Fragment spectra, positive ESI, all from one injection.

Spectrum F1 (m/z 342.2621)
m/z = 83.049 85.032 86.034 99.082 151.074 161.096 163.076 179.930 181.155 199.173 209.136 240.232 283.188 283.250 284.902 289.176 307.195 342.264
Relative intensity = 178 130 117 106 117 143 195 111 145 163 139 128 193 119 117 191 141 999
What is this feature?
Neutral losses: C3H9N to 283.188. The ion is C19H36NO4+. A better scan would help confirm this. Eluted at 4.9 min.

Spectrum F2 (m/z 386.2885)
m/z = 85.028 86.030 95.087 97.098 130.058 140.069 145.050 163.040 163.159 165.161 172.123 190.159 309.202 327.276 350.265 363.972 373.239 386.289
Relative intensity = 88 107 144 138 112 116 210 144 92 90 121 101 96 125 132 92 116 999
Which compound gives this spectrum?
Neutral losses: 2 H2O to 350.265. Tentative composition C21H40NO5+. A better scan would help confirm this. Eluted at 4.9 min.

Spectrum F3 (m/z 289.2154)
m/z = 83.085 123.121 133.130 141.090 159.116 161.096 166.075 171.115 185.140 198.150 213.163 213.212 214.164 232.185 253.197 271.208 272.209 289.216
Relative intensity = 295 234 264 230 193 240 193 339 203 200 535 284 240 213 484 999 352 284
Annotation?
Assigned ions: 271.208 C19H27O+, 213.163 C16H21+. The ion is C19H29O2+. Some main peaks are unassigned, so the spectrum may be mixed. Eluted at 4.9 min.

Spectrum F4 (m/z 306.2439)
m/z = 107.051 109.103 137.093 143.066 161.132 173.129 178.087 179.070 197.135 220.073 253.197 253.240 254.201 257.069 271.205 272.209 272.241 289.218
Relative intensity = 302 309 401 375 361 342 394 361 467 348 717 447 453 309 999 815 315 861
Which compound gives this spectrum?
Neutral losses: NH3 to 289.218, H2O + NH3 to 271.205. Tentative composition C19H32NO2+. Some main peaks are unassigned, so the spectrum may be mixed. Eluted at 4.9 min.

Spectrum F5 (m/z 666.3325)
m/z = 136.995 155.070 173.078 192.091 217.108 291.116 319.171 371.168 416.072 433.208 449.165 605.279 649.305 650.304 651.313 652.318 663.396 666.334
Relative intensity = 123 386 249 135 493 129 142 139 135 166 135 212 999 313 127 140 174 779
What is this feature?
Neutral losses: NH3 to 649.305. The ion is C30H52NO15+. Class: Carboxylic acids and derivatives. A better scan would help confirm this. Eluted at 5.0 min.

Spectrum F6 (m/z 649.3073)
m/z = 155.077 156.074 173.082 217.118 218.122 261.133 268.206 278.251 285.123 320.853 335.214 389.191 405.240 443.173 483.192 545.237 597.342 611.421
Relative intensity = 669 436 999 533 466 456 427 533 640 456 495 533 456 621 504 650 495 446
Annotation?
Tentative composition C30H49O15+. This ion alone may not settle the call. Some main peaks are unassigned, so the spectrum may be mixed. Eluted at 5.0 min.

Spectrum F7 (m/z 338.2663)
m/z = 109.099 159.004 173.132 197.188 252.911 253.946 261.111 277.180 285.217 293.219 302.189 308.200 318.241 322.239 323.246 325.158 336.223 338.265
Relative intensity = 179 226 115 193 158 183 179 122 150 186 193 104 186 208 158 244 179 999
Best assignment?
Tentative composition C18H37NNaO3+. This ion alone may not settle the call. Eluted at 5.0 min.

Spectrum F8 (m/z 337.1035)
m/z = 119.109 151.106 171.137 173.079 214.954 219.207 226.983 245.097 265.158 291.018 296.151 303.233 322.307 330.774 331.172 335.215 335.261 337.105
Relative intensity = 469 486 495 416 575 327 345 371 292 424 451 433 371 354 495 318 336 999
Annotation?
Tentative composition C18H18NaO5+. This ion alone may not settle the call. Some main peaks are unassigned, so the spectrum may be mixed. Eluted at 5.0 min.

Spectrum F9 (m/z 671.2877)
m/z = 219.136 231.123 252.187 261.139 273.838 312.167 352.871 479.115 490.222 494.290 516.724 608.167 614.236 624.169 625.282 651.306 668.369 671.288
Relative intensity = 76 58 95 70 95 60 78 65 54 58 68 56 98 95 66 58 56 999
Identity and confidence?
Neutral losses: CH2O2 to 625.282. Tentative composition C30H48NaO15+. This ion alone may not settle the call. Eluted at 5.0 min.

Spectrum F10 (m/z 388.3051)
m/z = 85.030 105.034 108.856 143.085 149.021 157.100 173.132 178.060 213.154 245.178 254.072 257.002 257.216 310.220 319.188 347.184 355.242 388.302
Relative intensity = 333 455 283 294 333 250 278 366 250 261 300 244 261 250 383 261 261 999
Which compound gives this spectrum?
Tentative composition C21H42NO5+. A better scan would help confirm this. Some main peaks are unassigned, so the spectrum may be mixed. Eluted at 5.0 min.

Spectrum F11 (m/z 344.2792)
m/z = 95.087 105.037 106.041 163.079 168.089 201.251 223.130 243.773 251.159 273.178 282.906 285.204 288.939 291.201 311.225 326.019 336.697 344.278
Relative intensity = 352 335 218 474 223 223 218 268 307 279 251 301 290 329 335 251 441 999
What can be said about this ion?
Neutral losses: C3H9N to 285.204. Peaks explained: 285.204 C16H29O4+, 95.087 C7H11+. Tentative composition C19H38NO4+. Some main peaks are unassigned, so the spectrum may be mixed. Eluted at 5.0 min.

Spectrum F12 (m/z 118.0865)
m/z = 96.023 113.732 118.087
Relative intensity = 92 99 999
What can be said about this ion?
Tentative composition C5H12NO2+. A better scan would help confirm this. Eluted at 5.1 min.

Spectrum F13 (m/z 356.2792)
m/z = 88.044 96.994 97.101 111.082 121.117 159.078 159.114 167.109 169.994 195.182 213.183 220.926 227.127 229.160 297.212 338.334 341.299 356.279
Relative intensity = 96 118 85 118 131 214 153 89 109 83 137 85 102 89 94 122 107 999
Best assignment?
Tentative composition C20H38NO4+. A better scan would help confirm this. Eluted at 5.1 min.

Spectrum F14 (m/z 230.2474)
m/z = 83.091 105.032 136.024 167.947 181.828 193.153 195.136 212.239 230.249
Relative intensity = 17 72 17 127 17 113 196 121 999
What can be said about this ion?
Tentative composition C14H32NO+. Eluted at 5.1 min.

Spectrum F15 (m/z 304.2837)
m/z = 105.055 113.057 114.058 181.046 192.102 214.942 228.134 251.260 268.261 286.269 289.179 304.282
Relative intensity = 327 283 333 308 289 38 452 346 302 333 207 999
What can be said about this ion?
Neutral losses: 2 H2O to 268.261. Tentative composition C17H38NO3+. A better scan would help confirm this. Eluted at 5.2 min.

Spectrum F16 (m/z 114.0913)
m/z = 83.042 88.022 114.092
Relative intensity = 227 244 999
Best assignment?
Tentative composition C6H12NO+. A better scan would help confirm this. Eluted at 5.2 min.

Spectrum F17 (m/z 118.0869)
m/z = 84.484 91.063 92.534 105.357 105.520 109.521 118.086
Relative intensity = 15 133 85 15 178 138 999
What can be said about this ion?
Tentative composition C5H12NO2+. A better scan would help confirm this. Eluted at 5.2 min.

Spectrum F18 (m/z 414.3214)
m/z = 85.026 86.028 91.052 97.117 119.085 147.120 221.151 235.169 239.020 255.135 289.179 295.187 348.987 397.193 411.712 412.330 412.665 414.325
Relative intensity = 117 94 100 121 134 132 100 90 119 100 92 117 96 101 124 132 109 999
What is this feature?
Tentative composition C23H44NO5+. This spectrum alone may not be enough to confirm it. Eluted at 5.3 min.

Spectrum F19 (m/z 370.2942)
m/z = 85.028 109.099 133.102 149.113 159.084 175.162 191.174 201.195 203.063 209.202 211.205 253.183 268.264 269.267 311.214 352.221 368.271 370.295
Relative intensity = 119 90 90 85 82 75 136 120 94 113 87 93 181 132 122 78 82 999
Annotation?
Tentative composition C21H40NO4+. Eluted at 5.3 min.

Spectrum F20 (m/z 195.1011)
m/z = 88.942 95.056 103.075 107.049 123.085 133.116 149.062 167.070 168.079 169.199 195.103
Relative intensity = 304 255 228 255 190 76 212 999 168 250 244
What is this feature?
Neutral losses: C2H4 to 167.070. Tentative composition C11H15O3+. Eluted at 5.4 min.
Possible structures for C11H14O3 [M+H]+ (probability): 14% ethyl 3-ethyl-4-hydroxybenzoate, CCOC(=O)c1ccc(O)c(CC)c1 | 5% ethyl 3-oxotricyclo[3.3.0.02,8]octane-1-carboxylate, CCOC(=O)C12C3CCC1C2C(=O)C3 | 4% ethyl 3-(7-oxabicyclo[2.2.1]heptan-2-yl)prop-2-ynoate, CCOC(=O)C#CC1CC2CCC1O2 | 77% none of these

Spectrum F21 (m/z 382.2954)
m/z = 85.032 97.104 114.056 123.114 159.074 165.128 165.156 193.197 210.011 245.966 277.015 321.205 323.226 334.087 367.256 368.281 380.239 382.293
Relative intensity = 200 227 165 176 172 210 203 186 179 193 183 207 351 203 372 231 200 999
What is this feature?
Tentative composition C22H40NO4+. Some main peaks are unassigned, so the spectrum may be mixed. Eluted at 5.4 min.

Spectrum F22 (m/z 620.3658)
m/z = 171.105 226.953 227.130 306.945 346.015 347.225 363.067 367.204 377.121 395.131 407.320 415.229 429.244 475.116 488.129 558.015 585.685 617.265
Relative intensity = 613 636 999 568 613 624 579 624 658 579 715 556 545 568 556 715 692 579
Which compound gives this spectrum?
The ion is C30H54NO12+. A better scan would help confirm this. Eluted at 5.4 min.

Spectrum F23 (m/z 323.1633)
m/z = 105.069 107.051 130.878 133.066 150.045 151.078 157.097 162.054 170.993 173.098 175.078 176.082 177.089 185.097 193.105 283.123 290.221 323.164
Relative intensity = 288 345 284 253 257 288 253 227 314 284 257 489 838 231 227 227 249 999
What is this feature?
The ion is C21H23O3+. A better scan would help confirm this. Some main peaks are unassigned, so the spectrum may be mixed. Eluted at 5.4 min.

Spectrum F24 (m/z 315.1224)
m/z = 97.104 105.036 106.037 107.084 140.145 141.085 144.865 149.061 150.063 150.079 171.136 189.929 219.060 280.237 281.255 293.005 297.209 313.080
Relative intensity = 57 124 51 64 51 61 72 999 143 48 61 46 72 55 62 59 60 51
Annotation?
[M+H]+ of C18H18O5; a weak lead is Diethylene glycol dibenzoate, O=C(OCCOCCOC(=O)c1ccccc1)c1ccccc1 or something close to it. Eluted at 5.5 min.
Possible structures for C18H18O5 [M+H]+ (probability): 43% Diethylene glycol dibenzoate, O=C(OCCOCCOC(=O)c1ccccc1)c1ccccc1 | 57% none of these

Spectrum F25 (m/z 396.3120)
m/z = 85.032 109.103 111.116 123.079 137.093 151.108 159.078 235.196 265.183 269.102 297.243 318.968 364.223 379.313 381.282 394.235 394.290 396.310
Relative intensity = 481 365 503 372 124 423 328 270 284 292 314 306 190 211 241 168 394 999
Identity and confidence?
Tentative composition C23H42NO4+. A better scan would help confirm this. Some main peaks are unassigned, so the spectrum may be mixed. Eluted at 5.7 min.

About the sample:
Organism: Homo sapiens
MS platform: maXis
Study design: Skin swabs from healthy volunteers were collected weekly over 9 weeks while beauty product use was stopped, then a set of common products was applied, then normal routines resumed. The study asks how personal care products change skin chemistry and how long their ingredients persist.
Method: C18 positive ESI, maXis Q-TOF
Clinical group: healthy
Time: week 8
Treatment: personal products resumed
Material: skin swab, Armpit
Data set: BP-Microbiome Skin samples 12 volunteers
